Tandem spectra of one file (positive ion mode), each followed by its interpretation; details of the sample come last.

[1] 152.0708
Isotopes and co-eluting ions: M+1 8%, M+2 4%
> 50 %: [152.071 [precursor]]
15–50 %: [110.060 [C6H8NO+ loss of C2H2O], 136.014]
≤ 15 %: [65.006, 89.023, 107.016, 110.035, 111.044 [C6H7O2+ loss of C2H3N], 111.063, 136.039 [C7H6NO2+ loss of CH4]]
Annotation?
Likely formula C8H9NO2 ([M+H]+, ion C8H10NO2+). This scan alone may not settle the call. It comes off at 149 s. Collision energy 35.
Possible structures for C8H9NO2 [M+H]+ (probability): 18% Acetaminophen, CC(=O)Nc1ccc(O)cc1; 4% 1-(3-amino-4-hydroxyphenyl)ethanone, CC(=O)c1ccc(O)c(N)c1; 4% 1-(4-amino-2-hydroxyphenyl)ethanone, CC(=O)c1ccc(N)cc1O; 3% 1-(4-amino-3-hydroxyphenyl)ethanone, CC(=O)c1ccc(N)c(O)c1; 3% 1-(5-amino-2-hydroxyphenyl)ethanone, CC(=O)c1cc(N)ccc1O; 68% none of these

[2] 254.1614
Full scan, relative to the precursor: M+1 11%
> 50 %: [195.113 [C10H15N2O2+ loss of CH5N3], 254.161 [precursor]]
≤ 15 %: [194.129 [C10H16N3O+ loss of CH4N2O], 196.117, 237.135 [C11H17N4O2+ loss of NH3]]
Best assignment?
[M+H]+ of C11H19N5O2; a weak lead is Verpacamide A, NC(N)=NCCCC1NC(=O)C2CCCN2C1=O or something close to it. Likely class: Carboxylic acids and derivatives. It comes off at 148 s. Collision energy 35.
Possible structures for C11H19N5O2 [M+H]+ (probability): 59% Verpacamide A, NC(N)=NCCCC1NC(=O)C2CCCN2C1=O; 41% none of these

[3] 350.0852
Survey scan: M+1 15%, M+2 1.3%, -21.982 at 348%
> 50 %: [174.053 [C8H9NNaO2+ loss of C6H8O6]]
≤ 15 %: [86.096 [C5H12N+], 110.071, 130.050 [C5H8NO3+], 175.056, 350.085 [precursor]]
What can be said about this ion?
Likely Acetaminophen glucuronide, CC(=O)Nc1ccc(OC2OC(C(=O)O)C(O)C(O)C2O)cc1 or a close isomer (C14H17NO8, [M+Na]+). Likely class: Organooxygen compounds. Another ion of the same compound would help confirm this. It comes off at 147 s. Collision energy 35.

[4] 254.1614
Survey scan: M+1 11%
> 50 %: [195.113 [C10H15N2O2+ loss of CH5N3], 254.162 [precursor]]
≤ 15 %: [194.129 [C10H16N3O+ loss of CH4N2O], 196.117, 237.135 [C11H17N4O2+ loss of NH3]]
Annotation?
[M+H]+ of C11H19N5O2; a weak lead is Verpacamide A, NC(N)=NCCCC1NC(=O)C2CCCN2C1=O or something close to it. Likely class: Carboxylic acids and derivatives. It comes off at 147 s. Collision energy 35.
Possible structures for C11H19N5O2 [M+H]+ (probability): 59% Verpacamide A, NC(N)=NCCCC1NC(=O)C2CCCN2C1=O; 41% none of these

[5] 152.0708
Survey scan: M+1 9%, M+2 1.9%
> 50 %: [152.071 [precursor]]
15–50 %: [110.060 [C6H8NO+ loss of C2H2O]]
≤ 15 %: [65.006, 89.023, 107.016, 110.035, 111.063, 134.060 [C8H8NO+ loss of H2O], 136.014, 136.040 [C7H6NO2+ loss of CH4]]
Annotation?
Likely Acetaminophen, CC(=O)Nc1ccc(O)cc1 or a close isomer (C8H9NO2, [M+H]+). It comes off at 148 s. Collision energy 35.
Possible structures for C8H9NO2 [M+H]+ (probability): 37% Acetaminophen, CC(=O)Nc1ccc(O)cc1; 63% none of these

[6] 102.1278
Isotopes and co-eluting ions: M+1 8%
> 50 %: [102.128 [precursor]]
≤ 15 %: [58.065 [C3H8N+ loss of C3H8], 61.040, 74.097 [C4H12N+ loss of C2H4], 85.028]
What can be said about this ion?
Likely formula C6H15N ([M+H]+, ion C6H16N+). Likely class: Organonitrogen compounds. It comes off at 147 s. Collision energy 35.
Possible structures for C6H15N [M+H]+ (probability): 41% Triethylamine, CCN(CC)CC; 19% hexylamine, CCCCCCN; 3% 1,3-Dimethylbutylamine, CC(C)CC(C)N; 37% none of these

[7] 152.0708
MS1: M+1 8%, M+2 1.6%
> 50 %: [152.071 [precursor]]
15–50 %: [110.060 [C6H8NO+ loss of C2H2O]]
≤ 15 %: [65.006, 89.023, 107.016, 110.035, 136.014, 136.039 [C7H6NO2+ loss of CH4]]
What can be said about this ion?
Likely formula C8H9NO2 ([M+H]+, ion C8H10NO2+). This scan alone may not settle the call. It comes off at 146 s. Collision energy 35.

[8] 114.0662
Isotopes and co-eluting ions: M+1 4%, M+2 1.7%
> 50 %: [114.066 [precursor]]
≤ 15 %: [44.050 [C2H6N+ loss of C2H2N2O], 45.053, 86.071 [C3H8N3+ loss of CO]]
What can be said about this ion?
Likely formula C4H7N3O ([M+H]+, ion C4H8N3O+). It comes off at 148 s. Collision energy 35.
Possible structures for C4H7N3O [M+H]+ (probability): 31% Creatinine, CN1CC(=O)NC1=N; 69% none of these

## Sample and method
Instrument: Thermo Orbitrap Exploris 480
Study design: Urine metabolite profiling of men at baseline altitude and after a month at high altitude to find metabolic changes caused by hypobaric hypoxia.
Preparation in this study: Urine mixed 1:1 with acetonitrile, centrifuged, vacuum-dried, redissolved in 2% acetonitrile. Reversed-phase UPLC HSS C18 with Thermo Orbitrap Exploris 480.
Run type: pooled QC
This injection: material: Urine; sample source: Solvent Mixture
Data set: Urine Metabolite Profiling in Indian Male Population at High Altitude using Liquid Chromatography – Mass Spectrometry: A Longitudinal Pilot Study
